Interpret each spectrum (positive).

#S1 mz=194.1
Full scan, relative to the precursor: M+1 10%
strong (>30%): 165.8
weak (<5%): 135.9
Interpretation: Ion formula probably C10H12NO3+. This spectrum alone may not be enough to confirm it. Observed at 14.5 min. Energy setting: 35.

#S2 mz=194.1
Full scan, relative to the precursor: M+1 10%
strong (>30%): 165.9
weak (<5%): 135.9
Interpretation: Ion formula probably C10H12NO3+. This spectrum alone may not be enough to confirm it. Observed at 16.0 min. Energy setting: 35.

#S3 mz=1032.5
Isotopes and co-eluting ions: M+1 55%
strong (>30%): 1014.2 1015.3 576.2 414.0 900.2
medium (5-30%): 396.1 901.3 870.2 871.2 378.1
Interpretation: Ion formula probably C50H82NO21+. This spectrum alone may not be enough to confirm it. Observed at 24.8 min. Energy setting: 35.

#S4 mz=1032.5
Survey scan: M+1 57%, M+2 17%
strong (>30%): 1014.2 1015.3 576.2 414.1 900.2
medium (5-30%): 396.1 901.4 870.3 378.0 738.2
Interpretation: Ion formula probably C50H82NO21+. This spectrum alone may not be enough to confirm it. Observed at 24.6 min. Energy setting: 35.

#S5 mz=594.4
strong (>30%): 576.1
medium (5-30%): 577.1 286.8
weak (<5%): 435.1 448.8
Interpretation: Ion formula probably C33H56NO8+. This spectrum alone may not be enough to confirm it. The spectrum may be mixed. Observed at 19.6 min. Energy setting: 35.

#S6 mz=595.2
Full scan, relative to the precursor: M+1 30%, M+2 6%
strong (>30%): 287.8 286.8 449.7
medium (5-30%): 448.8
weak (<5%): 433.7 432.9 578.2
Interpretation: Ion formula probably C27H31O15+. This spectrum alone may not be enough to confirm it. Observed at 19.5 min. Energy setting: 35.

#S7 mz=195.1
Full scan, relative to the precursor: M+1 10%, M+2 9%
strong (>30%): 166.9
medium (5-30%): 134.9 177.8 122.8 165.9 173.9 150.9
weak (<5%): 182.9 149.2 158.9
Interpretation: Ion formula probably C8H11N4O2+. This spectrum alone may not be enough to confirm it. Observed at 19.7 min. Energy setting: 35.

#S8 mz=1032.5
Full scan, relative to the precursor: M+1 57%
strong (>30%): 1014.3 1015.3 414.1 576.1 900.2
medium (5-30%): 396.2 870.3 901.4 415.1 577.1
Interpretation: Ion formula probably C50H82NO21+. This spectrum alone may not be enough to confirm it. Observed at 24.7 min. Energy setting: 35.

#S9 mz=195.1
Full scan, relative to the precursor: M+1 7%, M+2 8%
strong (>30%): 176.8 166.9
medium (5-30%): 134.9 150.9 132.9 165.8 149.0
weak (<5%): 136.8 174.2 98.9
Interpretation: Ion formula probably C8H11N4O2+. This spectrum alone may not be enough to confirm it. Observed at 19.9 min. Energy setting: 35.

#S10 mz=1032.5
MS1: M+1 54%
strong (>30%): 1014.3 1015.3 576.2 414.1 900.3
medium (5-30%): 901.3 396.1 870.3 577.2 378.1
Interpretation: Ion formula probably C50H82NO21+. This spectrum alone may not be enough to confirm it. Observed at 24.7 min. Energy setting: 35.

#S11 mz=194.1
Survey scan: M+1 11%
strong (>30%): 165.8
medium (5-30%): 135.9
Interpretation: Ion formula probably C10H12NO3+. This spectrum alone may not be enough to confirm it. Observed at 16.1 min. Energy setting: 35.

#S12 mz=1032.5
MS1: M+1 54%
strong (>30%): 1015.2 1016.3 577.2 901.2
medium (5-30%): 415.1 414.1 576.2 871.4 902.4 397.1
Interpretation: Ion formula probably C50H82NO21+. This spectrum alone may not be enough to confirm it. Observed at 24.8 min. Energy setting: 35.

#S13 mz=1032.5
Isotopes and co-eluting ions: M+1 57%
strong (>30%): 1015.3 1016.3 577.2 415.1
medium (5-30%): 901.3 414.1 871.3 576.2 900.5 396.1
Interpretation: Ion formula probably C50H82NO21+. This spectrum alone may not be enough to confirm it. Observed at 24.7 min. Energy setting: 35.

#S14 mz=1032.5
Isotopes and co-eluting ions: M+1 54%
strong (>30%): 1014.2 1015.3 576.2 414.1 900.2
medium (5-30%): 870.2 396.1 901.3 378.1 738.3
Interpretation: Ion formula probably C50H82NO21+. This spectrum alone may not be enough to confirm it. Observed at 24.8 min. Energy setting: 35.

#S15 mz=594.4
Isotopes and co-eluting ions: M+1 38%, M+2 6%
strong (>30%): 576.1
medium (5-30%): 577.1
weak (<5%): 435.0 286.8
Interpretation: Ion formula probably C33H56NO8+. This spectrum alone may not be enough to confirm it. Observed at 19.6 min. Energy setting: 35.

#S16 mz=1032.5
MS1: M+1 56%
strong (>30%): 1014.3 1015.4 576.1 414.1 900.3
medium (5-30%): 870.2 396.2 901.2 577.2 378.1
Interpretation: Ion formula probably C50H82NO21+. This spectrum alone may not be enough to confirm it. Observed at 24.7 min. Energy setting: 35.

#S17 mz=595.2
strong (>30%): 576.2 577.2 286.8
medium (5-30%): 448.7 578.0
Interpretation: Ion formula probably C27H31O15+. This spectrum alone may not be enough to confirm it. The spectrum may be mixed. Observed at 19.6 min. Energy setting: 35.

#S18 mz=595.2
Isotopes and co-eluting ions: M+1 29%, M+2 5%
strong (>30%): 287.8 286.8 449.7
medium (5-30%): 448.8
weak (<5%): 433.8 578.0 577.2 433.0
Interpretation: Ion formula probably C27H31O15+. This spectrum alone may not be enough to confirm it. Observed at 19.5 min. Energy setting: 35.

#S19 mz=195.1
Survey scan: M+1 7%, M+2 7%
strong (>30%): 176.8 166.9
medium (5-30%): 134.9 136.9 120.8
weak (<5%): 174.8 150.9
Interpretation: Ion formula probably C8H11N4O2+. This spectrum alone may not be enough to confirm it. Observed at 23.9 min. Energy setting: 35.

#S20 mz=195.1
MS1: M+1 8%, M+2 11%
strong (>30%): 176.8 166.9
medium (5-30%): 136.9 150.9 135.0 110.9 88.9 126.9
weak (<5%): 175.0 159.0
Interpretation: Ion formula probably C8H11N4O2+. This spectrum alone may not be enough to confirm it. Observed at 20.2 min. Energy setting: 35.

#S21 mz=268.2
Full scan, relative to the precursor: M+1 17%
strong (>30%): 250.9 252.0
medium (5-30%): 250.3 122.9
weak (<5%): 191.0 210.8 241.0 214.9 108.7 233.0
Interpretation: Ion formula probably C14H26N3O2+. This spectrum alone may not be enough to confirm it. Observed at 16.6 min. Energy setting: 35.

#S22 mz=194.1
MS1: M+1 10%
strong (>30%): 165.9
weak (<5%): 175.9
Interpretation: Ion formula probably C10H12NO3+. This spectrum alone may not be enough to confirm it. Observed at 14.7 min. Energy setting: 35.

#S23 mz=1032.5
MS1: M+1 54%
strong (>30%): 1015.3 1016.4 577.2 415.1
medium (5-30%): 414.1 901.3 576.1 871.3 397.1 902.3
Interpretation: Ion formula probably C50H82NO21+. This spectrum alone may not be enough to confirm it. Observed at 24.7 min. Energy setting: 35.

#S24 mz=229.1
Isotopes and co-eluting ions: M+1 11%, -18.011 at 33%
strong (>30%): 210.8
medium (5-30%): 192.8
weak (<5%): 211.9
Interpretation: Ion formula probably C12H21O4+. This spectrum alone may not be enough to confirm it. Observed at 12.7 min. Energy setting: 35.

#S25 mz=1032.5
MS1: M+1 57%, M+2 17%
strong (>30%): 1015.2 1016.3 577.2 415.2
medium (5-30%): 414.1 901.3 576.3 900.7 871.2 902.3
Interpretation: Ion formula probably C50H82NO21+. This spectrum alone may not be enough to confirm it. Observed at 24.6 min. Energy setting: 35.

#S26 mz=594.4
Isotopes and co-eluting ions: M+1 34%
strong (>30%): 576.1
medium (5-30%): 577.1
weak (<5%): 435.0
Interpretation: Ion formula probably C33H56NO8+. This spectrum alone may not be enough to confirm it. Observed at 19.6 min. Energy setting: 35.

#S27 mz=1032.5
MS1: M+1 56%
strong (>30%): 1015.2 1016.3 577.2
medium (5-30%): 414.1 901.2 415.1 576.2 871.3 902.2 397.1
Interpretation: Ion formula probably C50H82NO21+. This spectrum alone may not be enough to confirm it. Observed at 24.7 min. Energy setting: 35.

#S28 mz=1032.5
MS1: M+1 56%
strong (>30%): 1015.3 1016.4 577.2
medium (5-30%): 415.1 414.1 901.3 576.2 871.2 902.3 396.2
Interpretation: Ion formula probably C50H82NO21+. This spectrum alone may not be enough to confirm it. Observed at 24.7 min. Energy setting: 35.

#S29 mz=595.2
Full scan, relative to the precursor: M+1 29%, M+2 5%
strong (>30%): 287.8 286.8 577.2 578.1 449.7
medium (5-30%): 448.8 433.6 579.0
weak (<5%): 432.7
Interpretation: Ion formula probably C27H31O15+. This spectrum alone may not be enough to confirm it. Observed at 19.5 min. Energy setting: 35.

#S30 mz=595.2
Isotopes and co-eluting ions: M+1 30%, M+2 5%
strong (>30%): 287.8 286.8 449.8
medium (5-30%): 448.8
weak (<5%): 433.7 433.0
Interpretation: Ion formula probably C27H31O15+. This spectrum alone may not be enough to confirm it. Observed at 19.4 min. Energy setting: 35.

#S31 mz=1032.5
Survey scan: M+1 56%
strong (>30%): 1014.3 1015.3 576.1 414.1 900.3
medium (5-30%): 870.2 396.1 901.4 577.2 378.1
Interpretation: Ion formula probably C50H82NO21+. This spectrum alone may not be enough to confirm it. Observed at 24.7 min. Energy setting: 35.

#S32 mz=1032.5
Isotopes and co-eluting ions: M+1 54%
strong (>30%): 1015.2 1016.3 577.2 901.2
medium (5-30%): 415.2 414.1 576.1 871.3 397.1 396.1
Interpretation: Ion formula probably C50H82NO21+. This spectrum alone may not be enough to confirm it. Observed at 24.7 min. Energy setting: 35.

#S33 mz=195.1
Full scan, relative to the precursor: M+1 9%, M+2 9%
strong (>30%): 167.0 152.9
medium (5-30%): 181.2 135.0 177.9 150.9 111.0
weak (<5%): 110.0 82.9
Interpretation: Ion formula probably C8H11N4O2+. This spectrum alone may not be enough to confirm it. Observed at 20.0 min. Energy setting: 35.

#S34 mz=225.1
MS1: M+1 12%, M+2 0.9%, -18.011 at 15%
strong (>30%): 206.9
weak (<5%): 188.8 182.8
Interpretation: Ion formula probably C11H13O5+. This spectrum alone may not be enough to confirm it. Observed at 11.2 min. Energy setting: 35.

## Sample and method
Organism listed for the study: Solanum lycopersicum
MS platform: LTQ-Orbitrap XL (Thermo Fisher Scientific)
Sample: tissue: fruit; organism: Solanum lycopersicum; dev stage: stage 1 fruit; ecotype: Micro-Tom; cultivar: Micro-Tom
Project: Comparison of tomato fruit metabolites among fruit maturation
